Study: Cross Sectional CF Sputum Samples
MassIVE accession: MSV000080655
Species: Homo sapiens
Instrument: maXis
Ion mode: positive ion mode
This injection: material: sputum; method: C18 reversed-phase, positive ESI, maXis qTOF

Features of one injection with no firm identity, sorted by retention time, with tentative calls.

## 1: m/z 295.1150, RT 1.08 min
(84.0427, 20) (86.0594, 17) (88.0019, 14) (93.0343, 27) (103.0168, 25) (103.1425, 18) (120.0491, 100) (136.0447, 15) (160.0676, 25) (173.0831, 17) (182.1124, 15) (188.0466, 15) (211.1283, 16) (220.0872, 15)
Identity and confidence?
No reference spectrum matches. Formula: undetermined. Fragments with one fitting formula: 93.0343 C6H5O+, 86.0594 C4H8NO+.

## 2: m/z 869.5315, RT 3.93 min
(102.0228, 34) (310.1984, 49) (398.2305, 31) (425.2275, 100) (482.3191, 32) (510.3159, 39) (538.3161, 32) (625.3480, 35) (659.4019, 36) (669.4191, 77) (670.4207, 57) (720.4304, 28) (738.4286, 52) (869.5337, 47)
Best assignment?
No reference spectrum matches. Formula: undetermined.

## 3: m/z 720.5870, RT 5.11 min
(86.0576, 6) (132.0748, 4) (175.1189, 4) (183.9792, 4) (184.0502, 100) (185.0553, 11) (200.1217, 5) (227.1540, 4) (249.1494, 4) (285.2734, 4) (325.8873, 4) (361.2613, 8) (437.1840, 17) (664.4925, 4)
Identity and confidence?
Ion formula probably C40H83NO7P+. A better scan would help confirm this.
Peaks: m/z 249.1494 C15H21O3+

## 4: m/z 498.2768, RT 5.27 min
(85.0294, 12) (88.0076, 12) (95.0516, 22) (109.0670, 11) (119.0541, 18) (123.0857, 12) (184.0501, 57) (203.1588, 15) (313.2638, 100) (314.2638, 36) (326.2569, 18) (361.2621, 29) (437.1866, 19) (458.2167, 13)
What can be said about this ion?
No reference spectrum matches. Formula: undetermined. Fragments with one fitting formula: 85.0294 C4H5O2+.

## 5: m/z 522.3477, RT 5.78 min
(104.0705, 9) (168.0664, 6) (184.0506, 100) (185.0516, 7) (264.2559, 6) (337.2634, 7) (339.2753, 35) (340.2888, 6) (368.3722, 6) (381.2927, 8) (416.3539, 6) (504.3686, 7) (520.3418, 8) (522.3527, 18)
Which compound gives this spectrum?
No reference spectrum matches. Formula: undetermined. Fragments with one fitting formula: 104.0705 C4H10NO2+.

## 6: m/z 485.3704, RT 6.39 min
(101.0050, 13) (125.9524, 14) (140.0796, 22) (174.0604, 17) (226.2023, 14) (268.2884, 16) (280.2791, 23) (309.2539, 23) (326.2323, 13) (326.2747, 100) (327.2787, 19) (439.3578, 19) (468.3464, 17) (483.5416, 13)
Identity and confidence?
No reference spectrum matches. Ranked ion formulas (unconfirmed): C23H54N2O6P+ (score 0.29, explains 58%). Mass differences fit NH3 to 468.3464.

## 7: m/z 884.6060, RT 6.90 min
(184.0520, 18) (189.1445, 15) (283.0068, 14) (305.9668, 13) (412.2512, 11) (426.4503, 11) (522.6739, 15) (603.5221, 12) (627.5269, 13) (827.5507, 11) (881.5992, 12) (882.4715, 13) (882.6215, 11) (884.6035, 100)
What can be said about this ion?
Likely the lipid Hex2Cer 34:1;O2 (C46H87NO13, [M+Na]+). This ion alone may not settle the call.
Peaks: m/z 884.6035 precursor; m/z 827.5507 C43H80NaO13+ loss of C3H7N; m/z 412.2512 C18H38NO9+

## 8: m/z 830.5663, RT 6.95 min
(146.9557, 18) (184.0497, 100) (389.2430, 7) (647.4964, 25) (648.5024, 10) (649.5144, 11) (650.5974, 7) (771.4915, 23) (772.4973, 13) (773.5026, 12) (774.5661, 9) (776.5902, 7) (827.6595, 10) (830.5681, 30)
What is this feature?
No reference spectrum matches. Formula: undetermined. Mass differences fit C3H9N to 771.4915.

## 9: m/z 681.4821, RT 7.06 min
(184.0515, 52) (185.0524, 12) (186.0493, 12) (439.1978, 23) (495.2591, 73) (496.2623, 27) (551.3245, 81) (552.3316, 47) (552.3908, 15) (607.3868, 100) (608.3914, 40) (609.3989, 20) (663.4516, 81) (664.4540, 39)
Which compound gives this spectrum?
Ion formula probably C42H67NO4P+. Class: Organic phosphoric acids and derivatives. What was isolated is the M+1 isotope of that ion.

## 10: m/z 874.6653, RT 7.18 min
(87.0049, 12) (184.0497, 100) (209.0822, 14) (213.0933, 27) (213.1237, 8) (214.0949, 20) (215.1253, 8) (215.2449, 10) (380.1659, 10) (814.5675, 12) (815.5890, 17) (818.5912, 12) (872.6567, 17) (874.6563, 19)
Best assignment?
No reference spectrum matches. Formula: undetermined. Mass differences fit C3H9N to 815.5890.

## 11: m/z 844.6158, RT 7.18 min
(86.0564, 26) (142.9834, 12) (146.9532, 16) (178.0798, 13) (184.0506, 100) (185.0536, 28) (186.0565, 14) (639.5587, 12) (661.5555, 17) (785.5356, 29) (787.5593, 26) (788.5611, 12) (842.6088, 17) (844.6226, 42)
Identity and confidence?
Ion formula probably C46H86NO12+. This ion alone may not settle the call.
Peaks: m/z 844.6226 precursor; m/z 787.5593 C43H79O12+ loss of C3H7N; m/z 785.5356 C43H77O12+ loss of C3H9N; m/z 661.5555 C45H73O3+ loss of CH13NO9; m/z 639.5587 C39H75O6+
